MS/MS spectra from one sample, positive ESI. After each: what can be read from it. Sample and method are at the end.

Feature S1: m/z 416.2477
• 76.022: 38.3 (C2H6NS+)
• 81.070: 15.2 (C6H9+)
• 95.086: 17.8 (C7H11+)
• 109.101: 12.8 (C8H13+)
• 118.032: 68.2 (C4H8NOS+)
• 121.101: 10.5 (C9H13+)
• 130.050: 14.1 (C5H8NO3+)
• 135.117: 10.8 (C10H15+)
• 146.027: 100.0 (C5H8NO2S+)
• 161.133: 8.4 (C12H17+)
• 235.206: 23.0 (C16H27O+ (loss of C5H11NO4S))
• 310.220: 21.0 (C18H32NOS+ (loss of C3H6O4))
• 311.204: 18.4 (C18H31O2S+ (loss of C3H7NO3))
• 370.243: 24.0 (C20H36NO3S+ (loss of CH2O2))
-> Likely formula C21H37NO5S ([M+H]+, ion C21H38NO5S+). Observed at 4.3 min.

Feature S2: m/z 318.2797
• 81.070: 0.8
• 91.054: 33.2 (C7H7+)
• 93.070: 0.9
• 95.085: 0.9
• 110.947: 0.7
• 146.993: 0.8
• 199.169: 4.5
• 204.110: 0.8
• 226.217: 24.7 (C14H28NO+ (loss of C7H8))
• 237.186: 1.2
• 262.146: 0.8
• 272.208: 1.4
• 300.202: 0.8
• 318.279: 100.0 (precursor)
-> Likely formula C21H36NO ([M]+, ion C21H36NO+). Observed at 4.0 min.
Ranked candidates for C21H36NO [M]+: CC(=O)CCCCCCCCCC[N+](C)(C)Cc1ccccc1 (in silico) 0.23; not listed 0.77

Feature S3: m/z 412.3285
• 86.097: 5.0
• 89.060: 46.8 (C4H9O2+)
• 93.070: 4.3 (C7H9+)
• 98.097: 8.1
• 140.144: 100.0
• 145.123: 26.3 (C8H17O2+)
• 196.206: 25.5 (C13H26N+)
• 197.165: 16.9
• 203.165: 6.6 (C11H23O3+)
• 225.160: 4.8
• 225.196: 4.1
• 253.228: 65.1
• 281.222: 33.5
• 299.232: 20.1
-> Ion formula probably C20H46NO7+. A better scan would help confirm this. Observed at 4.4 min.

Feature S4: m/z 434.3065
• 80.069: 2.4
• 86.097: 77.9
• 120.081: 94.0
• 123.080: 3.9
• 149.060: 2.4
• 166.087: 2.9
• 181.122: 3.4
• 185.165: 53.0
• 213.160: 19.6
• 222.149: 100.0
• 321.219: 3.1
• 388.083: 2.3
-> Formula candidates: C29H40NO2+ (score 0.50, explains 68%). Low-mass fragments fit 120.081 C8H10N+, 86.097 C5H12N+. Possible markers: 120.081 (phenylalanine immonium), 86.097 (leucine or isoleucine immonium). Observed at 4.1 min.

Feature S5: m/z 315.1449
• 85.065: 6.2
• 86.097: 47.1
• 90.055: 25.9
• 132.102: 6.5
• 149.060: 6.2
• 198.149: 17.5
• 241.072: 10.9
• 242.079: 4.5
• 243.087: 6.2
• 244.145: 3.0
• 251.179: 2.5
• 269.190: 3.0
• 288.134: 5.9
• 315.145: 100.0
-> Precursor loses HCN to 288.134. Low-mass fragments fit 132.102 C6H14NO2+, 90.055 C3H8NO2+, 86.097 C5H12N+, 85.065 C5H9O+. Possible markers: 86.097 (leucine or isoleucine immonium). Observed at 3.9 min.

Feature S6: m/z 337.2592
• 87.044: 6.2 (C4H7O2+)
• 89.060: 100.0 (C4H9O2+)
• 101.096: 8.8 (C6H13O+)
• 109.101: 2.1
• 123.081: 2.6
• 131.107: 14.0 (C7H15O2+)
• 145.122: 32.1 (C8H17O2+ (loss of C9H20O4))
• 203.164: 11.9 (C11H23O3+ (loss of C6H14O3))
-> Likely formula C17H36O6 ([M+H]+, ion C17H37O6+). Observed at 4.0 min.
Ranked candidates for C17H36O6 [M+H]+: CCCCOCCOCCOCOCCOCCOCCCC 0.32; 2-[2-[2-[2-(2-heptoxyethoxy)ethoxy]ethoxy]ethoxy]ethanol, CCCCCCCOCCOCCOCCOCCOCCO 0.08; CCCCOCCOC(C)OCOC(C)OCCOCCCC 0.04; not listed 0.56

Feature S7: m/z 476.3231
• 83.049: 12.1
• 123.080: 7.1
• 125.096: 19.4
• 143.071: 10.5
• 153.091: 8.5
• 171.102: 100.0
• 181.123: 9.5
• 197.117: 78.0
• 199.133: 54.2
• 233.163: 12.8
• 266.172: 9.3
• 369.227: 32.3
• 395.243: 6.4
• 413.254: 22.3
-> Formula candidates: C24H46NO8+ (score 0.49, explains 93%). Low-mass fragments fit 171.102 C9H15O3+, 143.071 C7H11O3+, 125.096 C8H13O+, 123.080 C8H11O+, 83.049 C5H7O+. Observed at 3.7 min.

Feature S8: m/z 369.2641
• 81.070: 6.1 (C6H9+)
• 93.070: 16.1 (C7H9+)
• 95.086: 14.0 (C7H11+)
• 97.065: 9.1 (C6H9O+)
• 107.086: 14.5 (C8H11+)
• 109.101: 7.8 (C8H13+)
• 123.081: 2.5
• 125.096: 26.0 (C8H13O+)
• 135.117: 93.6 (C10H15+)
• 143.071: 6.1 (C7H11O3+)
• 153.128: 100.0 (C10H17O+)
• 181.122: 6.4 (C11H17O2+ (loss of C10H20O3))
• 199.133: 8.6 (C11H19O3+ (loss of C10H18O2))
• 369.264: 4.6 (precursor)
-> Ion formula probably C21H37O5+. Observed at 4.3 min.
Ranked candidates for C21H36O5 [M+H]+: CC1(C)COC2(CCC3(CC2)OOC2(CC(C)(C)CC(C)(C)C2)O3)OC1 0.26; Hinesol beta-fucopyranoside, (rel)-, CC1=CCCC(C)C12CCC(C(C)(C)OC1OC(C)C(O)C(O)C1O)C2 0.03; not listed 0.71

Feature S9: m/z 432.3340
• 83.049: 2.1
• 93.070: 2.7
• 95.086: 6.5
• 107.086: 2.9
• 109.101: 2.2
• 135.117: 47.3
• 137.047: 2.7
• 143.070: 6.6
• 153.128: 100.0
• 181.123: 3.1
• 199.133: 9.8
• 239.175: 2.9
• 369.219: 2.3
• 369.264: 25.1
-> Formula candidates: C23H46NO6+ (score 0.29, explains 86%). Low-mass fragments fit 153.128 C10H17O+, 143.070 C7H11O3+, 135.117 C10H15+, 95.086 C7H11+. Observed at 4.3 min.

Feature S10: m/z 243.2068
• 81.070: 61.7 (C6H9+ (loss of C7H18N2O2))
• 83.086: 33.6 (C6H11+ (loss of C7H16N2O2))
• 93.070: 29.9 (C7H9+ (loss of C6H18N2O2))
• 95.086: 61.1 (C7H11+ (loss of C6H16N2O2))
• 97.101: 27.3 (C7H13+ (loss of C6H14N2O2))
• 107.086: 25.2 (C8H11+ (loss of C5H16N2O2))
• 121.101: 25.2 (C9H13+ (loss of C4H14N2O2))
• 133.101: 28.1 (C10H13+ (loss of C3H14N2O2))
• 161.133: 100.0 (C12H17+ (loss of CH10N2O2))
• 163.148: 25.7 (C12H19+ (loss of CH8N2O2))
• 179.143: 58.9 (C12H19O+ (loss of CH8N2O))
• 180.175: 45.7 (C12H22N+ (loss of CH5NO2))
• 189.128: 42.4
• 208.170: 46.6 (C13H22NO+ (loss of H2O + NH3))
-> Ion formula probably C13H27N2O2+. This ion alone may not settle the call. Observed at 3.9 min.

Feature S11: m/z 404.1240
• 93.070: 3.8
• 105.070: 58.1 (C8H9+)
• 121.065: 22.0 (C8H9O+)
• 129.055: 2.5
• 149.192: 2.0
• 227.165: 3.7
• 257.107: 2.7
• 310.097: 53.0 (C20H12N3O+ (loss of C2H6O4))
• 312.113: 17.6 (C20H14N3O+ (loss of C2H4O4))
• 340.109: 14.4 (C21H14N3O2+ (loss of CH2O2 + H2O))
• 358.119: 100.0 (C21H16N3O3+ (loss of CH2O2))
• 386.115: 60.0 (C22H16N3O4+ (loss of H2O))
• 404.124: 13.0 (precursor)
-> Likely formula C22H17N3O5 ([M+H]+, ion C22H18N3O5+). Observed at 4.4 min.

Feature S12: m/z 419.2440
• 85.101: 27.5 (C6H13+)
• 121.102: 6.2 (C9H13+)
• 135.116: 9.5 (C10H15+)
• 147.116: 5.1 (C11H15+)
• 149.024: 75.9 (C8H5O3+)
• 149.132: 7.0 (C11H17+)
• 231.140: 5.1
• 273.149: 7.4 (C17H21O3+ (loss of C7H14O3))
• 281.226: 10.4 (C21H29+ (loss of C3H6O6))
• 327.233: 34.5 (C22H31O2+ (loss of C2H4O4))
• 337.215: 5.9 (C23H29O2+ (loss of CH6O4))
• 355.227: 100.0 (C23H31O3+ (loss of CH2O2 + H2O))
• 373.238: 25.6 (C23H33O4+ (loss of CH2O2))
• 419.244: 50.5 (precursor)
-> Tentatively CC(C)C1=CC23CCC4C(C)(C(=O)O)CCCC4(C)C2CC1C(C(=O)O)C3C(=O)O or a related isomer (C24H34O6, [M+H]+). Observed at 4.2 min.
Ranked candidates for C24H34O6 [M+H]+: CC(C)C1=CC23CCC4C(C)(C(=O)O)CCCC4(C)C2CC1C(C(=O)O)C3C(=O)O 0.27; CC(C)C1=CC23CCC4C(C)(C(=O)O)CCCC4(C)C2CC1C(OC=O)C3C(=O)O 0.03; not listed 0.70

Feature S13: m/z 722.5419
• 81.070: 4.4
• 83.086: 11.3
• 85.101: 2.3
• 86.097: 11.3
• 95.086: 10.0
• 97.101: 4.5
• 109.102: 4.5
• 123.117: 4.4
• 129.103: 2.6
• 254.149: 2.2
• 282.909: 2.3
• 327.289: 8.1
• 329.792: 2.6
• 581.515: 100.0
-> Low-mass fragments fit 95.086 C7H11+, 86.097 C5H12N+, 83.086 C6H11+. Observed at 4.4 min.

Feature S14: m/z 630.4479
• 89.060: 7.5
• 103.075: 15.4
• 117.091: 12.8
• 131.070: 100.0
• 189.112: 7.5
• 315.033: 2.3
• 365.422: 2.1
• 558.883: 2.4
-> Formula candidates: C36H60N3O6+ (score 0.45, explains 86%); C32H66NNaO7P+ (score 0.08, explains 90%). Low-mass fragments fit 131.070 C6H11O3+, 117.091 C6H13O2+, 103.075 C5H11O2+, 89.060 C4H9O2+. Observed at 4.6 min.

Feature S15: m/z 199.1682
• 81.070: 56.0 (C6H9+ (loss of C6H14O2))
• 83.086: 67.9 (C6H11+ (loss of C6H12O2))
• 93.070: 32.0 (C7H9+ (loss of C5H14O2))
• 95.086: 41.9 (C7H11+ (loss of C5H12O2))
• 97.065: 32.4 (C6H9O+ (loss of C6H14O))
• 97.101: 51.5 (C7H13+ (loss of C5H10O2))
• 107.086: 53.9 (C8H11+ (loss of C4H12O2))
• 111.081: 28.9 (C7H11O+ (loss of C5H12O))
• 111.117: 30.0 (C8H15+ (loss of C4H8O2))
• 121.101: 53.6 (C9H13+ (loss of C3H10O2))
• 125.003: 37.0
• 158.155: 46.5
• 163.148: 100.0 (C12H19+ (loss of 2 H2O))
• 181.159: 35.3 (C12H21O+ (loss of H2O))
-> Likely formula C12H22O2 ([M+H]+, ion C12H23O2+). Observed at 4.1 min.

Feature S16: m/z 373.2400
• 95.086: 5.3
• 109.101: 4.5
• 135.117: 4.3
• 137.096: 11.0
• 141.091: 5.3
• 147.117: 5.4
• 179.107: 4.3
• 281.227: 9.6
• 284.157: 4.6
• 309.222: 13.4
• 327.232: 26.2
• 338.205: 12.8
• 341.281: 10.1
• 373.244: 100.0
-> Ion formula probably C19H34NO6+. The selected precursor is its M+1 isotope peak. Observed at 4.2 min.

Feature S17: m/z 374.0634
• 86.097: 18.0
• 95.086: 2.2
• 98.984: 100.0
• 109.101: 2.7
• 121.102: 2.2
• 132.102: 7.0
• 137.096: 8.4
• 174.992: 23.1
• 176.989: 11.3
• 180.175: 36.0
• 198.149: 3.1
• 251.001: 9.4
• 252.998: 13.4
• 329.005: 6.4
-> Low-mass fragments fit 137.096 C9H13O+, 132.102 C6H14NO2+, 86.097 C5H12N+. Possible markers: 86.097 (leucine or isoleucine immonium). Observed at 4.6 min.

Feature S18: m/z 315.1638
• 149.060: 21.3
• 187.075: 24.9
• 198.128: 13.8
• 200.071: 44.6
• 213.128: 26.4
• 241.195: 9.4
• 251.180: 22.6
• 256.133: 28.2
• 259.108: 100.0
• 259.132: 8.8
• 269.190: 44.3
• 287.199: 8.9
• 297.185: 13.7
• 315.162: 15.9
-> Not annotated. Observed at 4.1 min.

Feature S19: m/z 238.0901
• 130.065: 20.9 (C9H8N+ (loss of C3H8O2S))
• 131.073: 33.3 (C9H9N+•)
• 132.081: 37.3 (C9H10N+ (loss of C3H6O2S))
• 148.076: 15.8 (C9H10NO+ (loss of C3H6OS))
• 158.060: 100.0 (C10H8NO+ (loss of C2H8OS))
• 163.099: 50.0 (C10H13NO+•)
• 176.070: 24.9 (C10H10NO2+ (loss of C2H6S))
• 178.069: 23.2 (C10H12NS+ (loss of C2H4O2))
• 190.086: 68.9 (C11H12NO2+ (loss of CH4S))
• 205.122: 7.6
• 206.064: 15.3 (C11H12NOS+ (loss of CH4O))
• 220.145: 9.1
• 223.098: 9.3
• 238.089: 19.7 (precursor)
-> Ion formula probably C12H16NO2S+. Observed at 4.4 min.
Ranked candidates for C12H15NO2S [M+H]+: COC(=O)c1cc(C(=N)SC)c(C)cc1C 0.14; COC(=O)c1ccc2c(c1C)NCC2SC 0.09; COC(=O)c1ccc(C)c(C(=N)SC)c1C 0.05; 3-(methoxymethyl)-1-methyl-3-methylsulfanylindol-2-one, COCC1(SC)C(=O)N(C)c2ccccc21 0.03; not listed 0.69

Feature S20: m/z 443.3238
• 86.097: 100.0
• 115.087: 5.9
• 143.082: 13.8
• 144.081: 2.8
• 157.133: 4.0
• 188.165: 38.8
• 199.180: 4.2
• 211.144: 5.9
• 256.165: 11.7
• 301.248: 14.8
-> Formula candidates: C22H43N4O5+ (score 0.34, explains 100%). Low-mass fragments fit 143.082 C6H11N2O2+, 115.087 C5H11N2O+, 86.097 C5H12N+. Possible markers: 86.097 (leucine or isoleucine immonium). Observed at 3.8 min.

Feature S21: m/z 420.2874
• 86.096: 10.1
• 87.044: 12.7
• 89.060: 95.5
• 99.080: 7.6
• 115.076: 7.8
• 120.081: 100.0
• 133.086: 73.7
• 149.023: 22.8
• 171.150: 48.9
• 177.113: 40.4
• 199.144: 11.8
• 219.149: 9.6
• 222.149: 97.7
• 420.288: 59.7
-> Low-mass fragments fit 171.150 C9H19N2O+, 133.086 C6H13O3+, 120.081 C8H10N+, 115.076 C6H11O2+, 99.080 C6H11O+, 89.060 C4H9O2+, 87.044 C4H7O2+, 86.096 C5H12N+. Possible markers: 133.086 (polyethylene glycol unit), 120.081 (phenylalanine immonium), 89.060 (polyethylene glycol unit). Observed at 3.9 min.

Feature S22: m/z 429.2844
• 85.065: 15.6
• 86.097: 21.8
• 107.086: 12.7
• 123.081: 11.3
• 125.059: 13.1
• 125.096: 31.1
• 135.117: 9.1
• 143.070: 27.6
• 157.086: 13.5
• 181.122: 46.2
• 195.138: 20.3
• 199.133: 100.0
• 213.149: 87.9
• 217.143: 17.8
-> Low-mass fragments fit 157.086 C8H13O3+, 143.070 C7H11O3+, 135.117 C10H15+, 125.096 C8H13O+, 123.081 C8H11O+, 107.086 C8H11+, 86.097 C5H12N+, 85.065 C5H9O+. Possible markers: 86.097 (leucine or isoleucine immonium). Observed at 4.8 min.

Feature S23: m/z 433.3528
• 81.070: 45.8 (C6H9+)
• 93.070: 22.5 (C7H9+)
• 95.086: 47.1 (C7H11+)
• 107.086: 25.9 (C8H11+)
• 109.101: 31.8 (C8H13+)
• 121.101: 27.7 (C9H13+)
• 123.117: 14.1 (C9H15+)
• 127.112: 17.5 (C8H15O+)
• 135.117: 24.0 (C10H15+)
• 149.132: 20.8 (C11H17+)
• 231.159: 16.7 (C12H23O4+)
• 343.301: 16.7 (C24H39O+ (loss of H10O5))
• 361.310: 100.0 (C24H41O2+ (loss of H8O4))
• 379.321: 82.2 (C24H43O3+ (loss of 3 H2O))
-> Likely formula C24H48O6 ([M+H]+, ion C24H49O6+). Observed at 4.7 min.
Ranked candidates for C24H48O6 [M+H]+: CCCCCCCC(O)C(O)CCC(O)C(O)CCCCCCCCCCC(=O)O (in silico) 0.06; Tetrasclerol F, CCCCCCCCCC(O)C(O)CCC(O)C(O)CCCCCCCCC(=O)O 0.04; not listed 0.90

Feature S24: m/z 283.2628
• 81.070: 63.9 (C6H9+)
• 83.086: 53.2 (C6H11+)
• 95.086: 82.7 (C7H11+ (loss of C11H24O2))
• 97.101: 39.1 (C7H13+ (loss of C11H22O2))
• 107.085: 34.9 (C8H11+ (loss of C10H24O2))
• 109.101: 59.1 (C8H13+ (loss of C10H22O2))
• 121.101: 42.8 (C9H13+ (loss of C9H22O2))
• 135.044: 100.0
• 135.117: 38.7 (C10H15+ (loss of C8H20O2))
• 149.133: 32.1 (C11H17+ (loss of C7H18O2))
• 175.075: 43.9
• 223.112: 33.2
• 223.169: 29.0
• 283.265: 45.5 (precursor)
-> The ion is C18H35O2+. Possibly formed in the source. Observed at 5.0 min.

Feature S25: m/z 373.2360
• 133.101: 12.1 (C10H13+)
• 147.117: 15.3 (C11H15+)
• 159.117: 16.2 (C12H15+)
• 173.132: 12.8 (C13H17+)
• 187.112: 13.1 (C13H15O+ (loss of C10H18O3))
• 193.122: 12.8 (C12H17O2+ (loss of C11H16O2))
• 211.148: 11.8 (C16H19+ (loss of C7H14O4))
• 245.155: 16.2 (C16H21O2+ (loss of C7H12O2))
• 281.226: 34.7 (C21H29+ (loss of C2H4O4))
• 291.158: 13.0
• 303.159: 11.2 (C18H23O4+ (loss of C5H10))
• 309.221: 27.2 (C22H29O+ (loss of CH2O2 + H2O))
• 327.232: 100.0 (C22H31O2+ (loss of CH2O2))
• 355.225: 16.0
-> Ion formula probably C23H33O4+. Observed at 4.8 min.

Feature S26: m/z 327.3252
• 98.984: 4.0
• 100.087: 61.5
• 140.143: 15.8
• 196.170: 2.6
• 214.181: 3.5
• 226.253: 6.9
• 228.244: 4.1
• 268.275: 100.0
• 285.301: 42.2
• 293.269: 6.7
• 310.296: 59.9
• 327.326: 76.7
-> Low-mass fragments fit 100.087 C4H10N3+. Observed at 4.1 min.

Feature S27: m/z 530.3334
• 86.097: 10.7 (C5H12N+)
• 99.055: 6.6 (C4H7N2O+)
• 130.065: 4.7 (C9H8N+)
• 132.081: 9.6 (C9H10N+)
• 159.092: 14.5 (C10H11N2+)
• 171.149: 39.7 (C9H19N2O+)
• 187.087: 10.1 (C11H11N2O+)
• 199.144: 32.4 (C10H19N2O2+)
• 230.129: 11.0 (C13H16N3O+)
• 244.133: 100.0 (C15H18NO2+)
• 258.124: 9.1 (C14H16N3O2+)
• 261.160: 68.8 (C15H21N2O2+)
• 270.180: 9.7 (C13H24N3O3+)
• 332.197: 59.8 (C18H26N3O3+ (loss of C10H18N2O2))
-> Ion formula probably C28H44N5O5+. Observed at 3.8 min.

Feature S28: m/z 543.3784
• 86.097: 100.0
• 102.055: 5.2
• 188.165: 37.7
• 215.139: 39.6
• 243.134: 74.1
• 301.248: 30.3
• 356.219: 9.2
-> Formula candidates: C32H51N2O5+ (score 0.40, explains 87%). Low-mass fragments fit 102.055 C4H8NO2+, 86.097 C5H12N+. Possible markers: 86.097 (leucine or isoleucine immonium). Observed at 4.0 min.

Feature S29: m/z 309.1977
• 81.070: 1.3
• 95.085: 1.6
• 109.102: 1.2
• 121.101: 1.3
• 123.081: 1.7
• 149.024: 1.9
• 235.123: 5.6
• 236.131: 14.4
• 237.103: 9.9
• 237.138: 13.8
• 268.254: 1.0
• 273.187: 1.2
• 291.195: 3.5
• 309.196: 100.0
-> Low-mass fragments fit 123.081 C8H11O+, 121.101 C9H13+, 109.102 C8H13+, 95.085 C7H11+, 81.070 C6H9+. Observed at 4.2 min.

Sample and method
Organism: Amycolatopsis
Instrument: Q-Exactive
Study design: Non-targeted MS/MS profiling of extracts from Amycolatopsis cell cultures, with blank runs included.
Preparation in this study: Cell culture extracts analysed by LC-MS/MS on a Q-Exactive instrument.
Method: Q-Exactive LC-MS/MS
Material: cell culture extract
Study: Amycolatopsis Extracts
